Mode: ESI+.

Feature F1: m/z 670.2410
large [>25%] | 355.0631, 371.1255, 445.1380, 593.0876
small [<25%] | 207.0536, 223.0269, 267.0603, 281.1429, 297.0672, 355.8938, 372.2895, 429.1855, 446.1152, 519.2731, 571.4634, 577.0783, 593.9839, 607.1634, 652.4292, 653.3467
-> Likely siloxane background ion. This scan alone may not settle the call. Eluted at 38.8 min.

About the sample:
Source: Mus musculus
Acquired on: LTQ Orbitrap Velos
Time: 2 days
Material: lung
Method: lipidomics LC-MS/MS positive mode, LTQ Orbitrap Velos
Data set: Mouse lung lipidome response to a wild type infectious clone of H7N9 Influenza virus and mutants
Tags: omics, lipidomics, H7N9
